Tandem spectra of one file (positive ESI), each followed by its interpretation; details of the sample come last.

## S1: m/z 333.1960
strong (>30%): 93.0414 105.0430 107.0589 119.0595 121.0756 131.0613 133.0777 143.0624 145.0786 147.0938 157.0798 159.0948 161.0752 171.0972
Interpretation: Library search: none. No formula scored well. Retention time: 3.7 min.

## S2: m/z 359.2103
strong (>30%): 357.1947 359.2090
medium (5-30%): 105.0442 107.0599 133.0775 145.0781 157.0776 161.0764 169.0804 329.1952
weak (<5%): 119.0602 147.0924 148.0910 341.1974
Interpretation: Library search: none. Tentative formulas, best first: C17H32N2O4P+ (score 0.21, explains 57%). By mass alone: 119.0602 C7H7N2+, 107.0599 C6H7N2+, 105.0442 C6H5N2+. Retention time: 3.1 min.

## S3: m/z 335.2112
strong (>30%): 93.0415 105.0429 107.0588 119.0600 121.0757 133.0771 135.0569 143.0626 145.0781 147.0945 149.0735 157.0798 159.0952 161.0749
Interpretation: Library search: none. No formula scored well. By mass alone: 119.0600 C7H7N2+. Retention time: 3.7 min.

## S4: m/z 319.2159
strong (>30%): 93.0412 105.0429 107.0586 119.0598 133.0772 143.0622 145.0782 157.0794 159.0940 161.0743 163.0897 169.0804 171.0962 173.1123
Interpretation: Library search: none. No formula scored well. By mass alone: 119.0598 C7H7N2+. Retention time: 3.1 min.

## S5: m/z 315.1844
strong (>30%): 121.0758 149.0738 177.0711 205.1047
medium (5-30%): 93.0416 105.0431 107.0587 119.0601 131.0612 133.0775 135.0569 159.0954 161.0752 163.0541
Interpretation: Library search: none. No formula scored well. By mass alone: 119.0601 C7H7N2+. Retention time: 3.7 min.

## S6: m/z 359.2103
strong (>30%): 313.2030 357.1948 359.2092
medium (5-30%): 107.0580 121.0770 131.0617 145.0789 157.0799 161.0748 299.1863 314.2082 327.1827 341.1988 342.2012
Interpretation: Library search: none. No formula scored well. Losses from the precursor: CH4O to 327.1827, CH2O2 to 313.2030. Retention time: 3.8 min.

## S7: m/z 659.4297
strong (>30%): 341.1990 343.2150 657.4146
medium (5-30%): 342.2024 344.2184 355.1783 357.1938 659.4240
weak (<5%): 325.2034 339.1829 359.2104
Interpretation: Tentative composition C40H60NaO6+. Retention time: 3.4 min.

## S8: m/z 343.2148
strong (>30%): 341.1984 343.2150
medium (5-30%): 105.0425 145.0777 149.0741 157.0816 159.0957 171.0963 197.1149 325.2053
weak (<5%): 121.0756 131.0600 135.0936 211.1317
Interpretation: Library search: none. Tentative formulas, best first: C17H32N2O3P+ (score 0.12, explains 36%). Retention time: 3.6 min.

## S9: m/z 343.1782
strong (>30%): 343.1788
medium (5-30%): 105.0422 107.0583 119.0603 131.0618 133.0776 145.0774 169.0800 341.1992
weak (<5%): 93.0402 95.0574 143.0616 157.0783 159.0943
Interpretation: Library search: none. No formula scored well. By mass alone: 119.0603 C7H7N2+. Retention time: 3.5 min.

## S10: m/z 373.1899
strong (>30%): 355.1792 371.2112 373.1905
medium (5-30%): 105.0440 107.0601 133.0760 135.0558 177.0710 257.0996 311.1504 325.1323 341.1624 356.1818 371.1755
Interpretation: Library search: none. No formula scored well. Losses from the precursor: H2O to 355.1792. By mass alone: 107.0601 C6H7N2+. Retention time: 3.7 min.

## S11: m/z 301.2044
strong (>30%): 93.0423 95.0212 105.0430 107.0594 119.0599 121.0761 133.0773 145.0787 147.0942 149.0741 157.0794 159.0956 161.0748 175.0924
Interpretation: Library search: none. No formula scored well. Retention time: 3.4 min.

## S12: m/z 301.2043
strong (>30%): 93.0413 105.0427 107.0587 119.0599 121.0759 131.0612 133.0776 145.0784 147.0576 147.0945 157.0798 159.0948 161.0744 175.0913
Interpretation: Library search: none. No formula scored well. Retention time: 3.8 min.

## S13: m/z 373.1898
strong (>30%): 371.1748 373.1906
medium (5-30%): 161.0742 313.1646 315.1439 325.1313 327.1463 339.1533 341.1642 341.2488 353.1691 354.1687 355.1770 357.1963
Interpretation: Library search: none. No formula scored well. Losses from the precursor: C2H6O to 327.1463. Retention time: 3.0 min.

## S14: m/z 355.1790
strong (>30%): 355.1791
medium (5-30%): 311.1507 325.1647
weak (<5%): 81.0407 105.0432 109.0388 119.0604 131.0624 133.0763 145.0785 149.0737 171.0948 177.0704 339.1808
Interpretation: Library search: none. No formula scored well. By mass alone: 119.0604 C7H7N2+. Retention time: 3.7 min.

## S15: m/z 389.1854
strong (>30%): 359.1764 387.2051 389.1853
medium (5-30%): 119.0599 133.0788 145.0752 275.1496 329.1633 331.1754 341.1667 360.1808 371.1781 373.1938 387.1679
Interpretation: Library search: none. No formula scored well. Losses from the precursor: C2H4O2 to 329.1633. By mass alone: 119.0599 C7H7N2+. Retention time: 3.1 min.

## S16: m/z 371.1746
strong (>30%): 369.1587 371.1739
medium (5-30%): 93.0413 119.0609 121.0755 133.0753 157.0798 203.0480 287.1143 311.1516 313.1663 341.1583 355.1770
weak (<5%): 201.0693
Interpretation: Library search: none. No formula scored well. By mass alone: 119.0609 C7H7N2+. Retention time: 3.4 min.

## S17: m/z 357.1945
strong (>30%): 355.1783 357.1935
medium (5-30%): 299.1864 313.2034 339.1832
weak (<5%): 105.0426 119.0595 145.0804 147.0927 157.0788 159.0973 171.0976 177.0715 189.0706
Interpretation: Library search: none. Tentative formulas, best first: C17H30N2O4P+ (score 0.64, explains 41%). The first would be C17H29N2O4P as [M+H]+. Under C17H30N2O4P+: fragment formulas: 339.1832 C17H28N2O3P+, 189.0706 C15H9+, 119.0595 C7H7N2+. Losses from the precursor: H2O to 339.1832, CO2 to 313.2034. Retention time: 3.8 min.

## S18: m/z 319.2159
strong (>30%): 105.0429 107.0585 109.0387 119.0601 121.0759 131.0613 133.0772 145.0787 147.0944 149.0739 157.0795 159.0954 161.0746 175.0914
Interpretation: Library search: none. No formula scored well. By mass alone: 119.0601 C7H7N2+. Retention time: 3.8 min.

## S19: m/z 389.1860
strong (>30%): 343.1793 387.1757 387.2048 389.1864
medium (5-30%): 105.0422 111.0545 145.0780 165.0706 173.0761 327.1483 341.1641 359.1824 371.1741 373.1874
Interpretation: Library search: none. No formula scored well. Losses from the precursor: H2O to 371.1741, CH2O2 to 343.1793. Retention time: 3.6 min.

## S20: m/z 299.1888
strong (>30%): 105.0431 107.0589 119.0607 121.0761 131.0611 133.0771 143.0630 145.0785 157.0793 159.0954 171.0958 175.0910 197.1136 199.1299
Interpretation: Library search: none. No formula scored well. By mass alone: 119.0607 C7H7N2+. Retention time: 3.5 min.

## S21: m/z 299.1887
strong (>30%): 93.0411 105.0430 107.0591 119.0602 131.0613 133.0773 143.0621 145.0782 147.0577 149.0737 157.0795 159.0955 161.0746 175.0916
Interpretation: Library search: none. No formula scored well. Retention time: 3.8 min.

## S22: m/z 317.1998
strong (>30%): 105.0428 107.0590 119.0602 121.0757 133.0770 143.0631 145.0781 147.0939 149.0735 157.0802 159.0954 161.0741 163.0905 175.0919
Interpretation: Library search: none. No formula scored well. By mass alone: 119.0602 C7H7N2+. Retention time: 3.1 min.

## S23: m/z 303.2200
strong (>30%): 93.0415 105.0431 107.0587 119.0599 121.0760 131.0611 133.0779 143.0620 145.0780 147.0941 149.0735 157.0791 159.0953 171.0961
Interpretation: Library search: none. No formula scored well. Retention time: 3.4 min.

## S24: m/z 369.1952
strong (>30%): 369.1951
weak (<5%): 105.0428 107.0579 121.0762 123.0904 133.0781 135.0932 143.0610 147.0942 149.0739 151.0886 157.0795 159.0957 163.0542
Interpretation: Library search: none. No formula scored well. Retention time: 3.6 min.

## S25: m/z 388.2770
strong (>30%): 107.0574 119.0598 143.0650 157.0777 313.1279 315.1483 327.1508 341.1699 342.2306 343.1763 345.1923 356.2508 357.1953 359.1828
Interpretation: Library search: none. No formula scored well. Losses from the precursor: CH4O to 356.2508. Retention time: 3.3 min.

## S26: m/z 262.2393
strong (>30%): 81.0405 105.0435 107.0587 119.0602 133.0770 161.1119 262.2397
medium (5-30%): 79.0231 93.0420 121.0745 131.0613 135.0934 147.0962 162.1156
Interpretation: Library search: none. No formula scored well. Retention time: 3.4 min.

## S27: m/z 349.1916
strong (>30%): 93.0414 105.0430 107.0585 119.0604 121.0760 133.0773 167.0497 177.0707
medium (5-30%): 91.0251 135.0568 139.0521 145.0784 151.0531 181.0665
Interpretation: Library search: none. No formula scored well. By mass alone: 119.0604 C7H7N2+. Retention time: 3.5 min.

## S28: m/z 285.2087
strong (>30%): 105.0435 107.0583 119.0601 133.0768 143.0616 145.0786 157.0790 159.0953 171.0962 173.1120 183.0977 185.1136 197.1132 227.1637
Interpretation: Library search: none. No formula scored well. By mass alone: 119.0601 C7H7N2+. Retention time: 3.4 min.

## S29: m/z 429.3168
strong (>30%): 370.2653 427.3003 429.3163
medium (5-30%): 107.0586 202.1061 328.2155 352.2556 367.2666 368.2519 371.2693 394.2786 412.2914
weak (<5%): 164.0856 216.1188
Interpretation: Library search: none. No formula scored well. Losses from the precursor: H2O + NH3 to 394.2786. Retention time: 3.4 min.

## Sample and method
Source: Sarcophyton trocheliophorum
MS platform: maXis
This injection: setting: Turtle Cove; method: C18 reverse phase, ESI positive, maXis; latitude and longitude as deposited: 7.08 N, 134.26 E; material: soft coral crude extract; extract: dichloromethane-methanol (1:1)
Title: Sarcophyton coral samples from Palau
